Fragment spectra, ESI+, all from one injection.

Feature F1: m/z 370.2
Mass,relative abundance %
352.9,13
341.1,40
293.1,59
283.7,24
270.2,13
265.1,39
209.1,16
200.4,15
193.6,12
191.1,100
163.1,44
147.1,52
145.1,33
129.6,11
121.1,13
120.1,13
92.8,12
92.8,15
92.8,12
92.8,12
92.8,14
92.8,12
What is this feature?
Ion formula probably C19H32NO6+. This scan alone may not settle the call. tR 6.3 min.

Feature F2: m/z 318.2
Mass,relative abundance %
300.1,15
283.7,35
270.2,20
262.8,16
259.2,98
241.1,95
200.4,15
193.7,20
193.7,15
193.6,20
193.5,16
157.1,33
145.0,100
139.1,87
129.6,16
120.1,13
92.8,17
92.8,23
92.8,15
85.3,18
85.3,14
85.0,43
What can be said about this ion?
Ion formula probably C16H32NO5+. This scan alone may not settle the call. tR 6.5 min.

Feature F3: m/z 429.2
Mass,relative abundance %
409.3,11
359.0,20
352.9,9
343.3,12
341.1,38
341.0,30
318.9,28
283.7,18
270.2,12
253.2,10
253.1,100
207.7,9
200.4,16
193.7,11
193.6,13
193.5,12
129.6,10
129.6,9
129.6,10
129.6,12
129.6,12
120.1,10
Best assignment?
Ion formula probably C18H30NaO10+. This ion alone may not settle the call. tR 6.5 min.

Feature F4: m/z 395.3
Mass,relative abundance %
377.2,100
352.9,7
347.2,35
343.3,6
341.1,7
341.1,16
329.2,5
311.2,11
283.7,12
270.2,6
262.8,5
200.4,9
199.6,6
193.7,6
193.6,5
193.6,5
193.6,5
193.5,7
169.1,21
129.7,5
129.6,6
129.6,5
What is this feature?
Ion formula probably C21H35N2O5+. This scan alone may not settle the call. tR 6.6 min.

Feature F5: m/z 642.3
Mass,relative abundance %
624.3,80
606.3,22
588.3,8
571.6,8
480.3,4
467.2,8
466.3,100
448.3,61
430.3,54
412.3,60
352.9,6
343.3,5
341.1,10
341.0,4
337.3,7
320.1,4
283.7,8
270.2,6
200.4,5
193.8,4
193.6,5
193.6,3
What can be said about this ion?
Likely formula C32H51NO12 ([M+H]+, ion C32H52NO12+). Likely class: Steroids and steroid derivatives. This scan alone may not settle the call. tR 6.6 min.

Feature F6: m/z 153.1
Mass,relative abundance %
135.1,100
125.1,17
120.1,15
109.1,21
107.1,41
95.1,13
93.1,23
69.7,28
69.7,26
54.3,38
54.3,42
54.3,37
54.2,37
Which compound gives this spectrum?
Ion formula probably C10H17O+. This ion alone may not settle the call. tR 6.9 min.

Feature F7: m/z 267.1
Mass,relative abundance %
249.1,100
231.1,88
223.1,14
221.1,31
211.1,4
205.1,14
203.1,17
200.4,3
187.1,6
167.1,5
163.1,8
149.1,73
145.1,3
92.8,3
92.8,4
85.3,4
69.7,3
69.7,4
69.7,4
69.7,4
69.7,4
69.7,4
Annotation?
Likely formula C14H18O5 ([M+H]+, ion C14H19O5+). This scan alone may not settle the call. tR 7.0 min.

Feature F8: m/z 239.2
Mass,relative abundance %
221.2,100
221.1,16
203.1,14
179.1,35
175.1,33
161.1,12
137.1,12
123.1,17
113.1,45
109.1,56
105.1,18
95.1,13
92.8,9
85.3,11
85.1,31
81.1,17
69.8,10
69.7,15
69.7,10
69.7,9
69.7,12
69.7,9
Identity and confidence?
Likely formula C14H22O3 ([M+H]+, ion C14H23O3+). This scan alone may not settle the call. tR 7.0 min.

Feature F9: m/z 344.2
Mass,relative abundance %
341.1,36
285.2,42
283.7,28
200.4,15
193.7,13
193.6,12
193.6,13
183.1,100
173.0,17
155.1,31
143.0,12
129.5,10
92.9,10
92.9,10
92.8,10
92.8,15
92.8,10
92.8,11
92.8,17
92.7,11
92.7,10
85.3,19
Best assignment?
Composition C18H34NO5+; not identified further. This scan alone may not settle the call. tR 7.2 min.

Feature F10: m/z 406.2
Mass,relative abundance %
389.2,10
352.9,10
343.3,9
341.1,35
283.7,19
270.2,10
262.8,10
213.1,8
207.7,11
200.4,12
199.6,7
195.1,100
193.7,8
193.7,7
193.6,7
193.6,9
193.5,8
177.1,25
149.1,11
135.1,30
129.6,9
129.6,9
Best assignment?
Ion formula probably C18H32NO9+. This scan alone may not settle the call. tR 7.4 min.

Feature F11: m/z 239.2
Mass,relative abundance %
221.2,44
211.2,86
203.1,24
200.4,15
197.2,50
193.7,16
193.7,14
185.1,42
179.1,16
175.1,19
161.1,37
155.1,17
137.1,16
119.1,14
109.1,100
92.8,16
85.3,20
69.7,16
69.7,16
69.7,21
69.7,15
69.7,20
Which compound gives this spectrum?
Composition C14H23O3+; not identified further. This scan alone may not settle the call. tR 7.8 min.

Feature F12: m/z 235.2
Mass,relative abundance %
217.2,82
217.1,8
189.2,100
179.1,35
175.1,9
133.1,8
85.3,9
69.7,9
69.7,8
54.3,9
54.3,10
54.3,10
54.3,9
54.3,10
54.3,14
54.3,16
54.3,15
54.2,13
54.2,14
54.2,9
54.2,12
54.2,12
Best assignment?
Composition C15H23O2+; not identified further. This scan alone may not settle the call. tR 8.0 min.
Chance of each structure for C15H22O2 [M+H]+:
  Eremophilenolide, CC1=C2CC3(C)C(C)CCCC3CC2OC1=O 14%
  none of these 86%

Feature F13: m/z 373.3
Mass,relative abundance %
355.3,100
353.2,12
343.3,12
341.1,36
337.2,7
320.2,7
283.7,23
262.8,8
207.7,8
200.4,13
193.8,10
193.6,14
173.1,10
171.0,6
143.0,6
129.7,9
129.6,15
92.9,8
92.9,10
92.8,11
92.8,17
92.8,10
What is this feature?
Ion formula probably C24H37O3+. This scan alone may not settle the call. tR 8.3 min.

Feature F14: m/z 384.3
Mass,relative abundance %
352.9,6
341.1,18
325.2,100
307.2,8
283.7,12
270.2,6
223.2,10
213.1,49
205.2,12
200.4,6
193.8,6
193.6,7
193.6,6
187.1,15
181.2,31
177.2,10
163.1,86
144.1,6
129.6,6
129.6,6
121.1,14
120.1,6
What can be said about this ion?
Composition C21H38NO5+; not identified further. This scan alone may not settle the call. tR 8.9 min.

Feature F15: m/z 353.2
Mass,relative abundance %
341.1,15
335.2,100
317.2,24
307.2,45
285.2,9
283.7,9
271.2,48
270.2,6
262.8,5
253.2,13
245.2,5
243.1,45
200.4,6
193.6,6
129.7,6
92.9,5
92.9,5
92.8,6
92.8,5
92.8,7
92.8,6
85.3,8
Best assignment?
Ion formula probably C24H33O2+. This scan alone may not settle the call. tR 8.9 min.

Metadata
Source: Homo sapiens
Instrument: LTQ Orbitrap
Study design: Postprandial urine metabolomics in a randomized, single-blinded, two-arm trial of bilberry (Vaccinium myrtillus) and blueberry (Vaccinium corymbosum) supplements. Urine was collected at baseline and several times after intake to follow metabolite kinetics. The data were used to test feature-based molecular networking with nutrition-specific spectral libraries.
Sample: time: 60 min; treatment: blueberry (Vaccinium corymbosum) supplement; method: positive ionization, DDA, LTQ Orbitrap; material: urine
Title: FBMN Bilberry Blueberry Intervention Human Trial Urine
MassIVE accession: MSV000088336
